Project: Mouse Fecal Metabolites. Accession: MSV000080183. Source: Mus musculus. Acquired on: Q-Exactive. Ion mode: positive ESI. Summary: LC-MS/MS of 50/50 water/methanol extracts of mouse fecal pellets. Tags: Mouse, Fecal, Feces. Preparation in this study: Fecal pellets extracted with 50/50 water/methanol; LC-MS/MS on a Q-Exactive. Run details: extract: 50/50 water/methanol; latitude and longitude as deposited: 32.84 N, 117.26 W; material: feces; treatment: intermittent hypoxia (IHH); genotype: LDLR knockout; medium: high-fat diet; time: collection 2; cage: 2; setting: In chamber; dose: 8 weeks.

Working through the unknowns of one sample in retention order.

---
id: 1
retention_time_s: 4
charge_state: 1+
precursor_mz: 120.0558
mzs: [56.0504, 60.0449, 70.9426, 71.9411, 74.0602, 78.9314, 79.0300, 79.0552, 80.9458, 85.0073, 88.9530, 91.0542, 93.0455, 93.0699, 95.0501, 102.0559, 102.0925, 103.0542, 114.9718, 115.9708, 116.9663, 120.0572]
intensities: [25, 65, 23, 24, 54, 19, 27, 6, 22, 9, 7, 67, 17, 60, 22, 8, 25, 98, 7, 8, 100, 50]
Composition C6H6N3+; not identified further. This scan alone may not settle the call. Some main peaks are unassigned, so the spectrum may be mixed.

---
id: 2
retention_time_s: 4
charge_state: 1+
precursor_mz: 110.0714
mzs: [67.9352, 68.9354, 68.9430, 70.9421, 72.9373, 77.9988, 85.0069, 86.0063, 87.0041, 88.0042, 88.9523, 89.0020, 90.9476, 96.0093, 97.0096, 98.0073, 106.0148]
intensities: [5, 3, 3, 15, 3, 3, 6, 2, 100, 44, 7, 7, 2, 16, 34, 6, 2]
Composition C5H8N3+; not identified further. This scan alone may not settle the call. Some main peaks are unassigned, so the spectrum may be mixed.

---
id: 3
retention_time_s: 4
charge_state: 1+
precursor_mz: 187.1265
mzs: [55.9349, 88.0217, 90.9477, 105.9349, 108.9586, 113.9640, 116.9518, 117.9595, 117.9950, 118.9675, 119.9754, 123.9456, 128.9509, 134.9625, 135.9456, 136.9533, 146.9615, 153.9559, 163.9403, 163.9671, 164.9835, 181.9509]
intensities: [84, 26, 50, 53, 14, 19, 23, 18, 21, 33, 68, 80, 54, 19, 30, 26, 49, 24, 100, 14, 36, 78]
Likely inorganic or metal-containing ion. (p = 0.80)

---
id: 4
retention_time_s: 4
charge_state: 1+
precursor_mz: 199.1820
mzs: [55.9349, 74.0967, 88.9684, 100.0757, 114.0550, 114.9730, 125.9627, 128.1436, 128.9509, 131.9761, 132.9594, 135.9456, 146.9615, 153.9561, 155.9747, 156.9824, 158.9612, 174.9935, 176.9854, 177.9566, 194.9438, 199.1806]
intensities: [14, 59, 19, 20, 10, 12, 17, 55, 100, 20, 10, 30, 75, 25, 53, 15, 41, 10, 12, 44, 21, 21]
Low-mass fragments fit 128.1436 C8H18N+, 74.0967 C4H12N+.

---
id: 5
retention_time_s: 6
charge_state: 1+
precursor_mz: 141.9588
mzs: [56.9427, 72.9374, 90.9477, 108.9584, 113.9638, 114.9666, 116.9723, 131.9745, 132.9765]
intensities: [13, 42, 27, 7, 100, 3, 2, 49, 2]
Likely inorganic or metal-containing ion. (p = 0.80)

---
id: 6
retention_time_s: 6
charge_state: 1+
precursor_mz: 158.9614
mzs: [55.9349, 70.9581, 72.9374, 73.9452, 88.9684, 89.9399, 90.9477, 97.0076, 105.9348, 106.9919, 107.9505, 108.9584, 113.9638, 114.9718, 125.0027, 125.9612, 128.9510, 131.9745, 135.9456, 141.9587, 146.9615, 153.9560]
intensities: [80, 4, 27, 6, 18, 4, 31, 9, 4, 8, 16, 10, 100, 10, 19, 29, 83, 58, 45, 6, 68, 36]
Likely inorganic or metal-containing ion. (p = 0.80)

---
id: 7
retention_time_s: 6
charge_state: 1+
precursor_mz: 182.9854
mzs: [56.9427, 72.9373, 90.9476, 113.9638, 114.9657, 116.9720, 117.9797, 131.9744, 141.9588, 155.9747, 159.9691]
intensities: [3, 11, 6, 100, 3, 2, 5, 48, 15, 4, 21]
Likely inorganic or metal-containing ion. (p = 0.80)

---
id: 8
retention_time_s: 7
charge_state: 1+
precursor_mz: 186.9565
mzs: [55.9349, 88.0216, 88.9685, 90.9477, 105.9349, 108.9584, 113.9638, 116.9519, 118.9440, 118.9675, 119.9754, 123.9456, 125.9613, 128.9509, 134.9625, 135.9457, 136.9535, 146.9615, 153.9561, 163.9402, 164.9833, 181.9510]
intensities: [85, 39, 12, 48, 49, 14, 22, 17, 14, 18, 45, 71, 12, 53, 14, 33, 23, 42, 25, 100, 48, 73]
Likely inorganic or metal-containing ion. (p = 0.80)
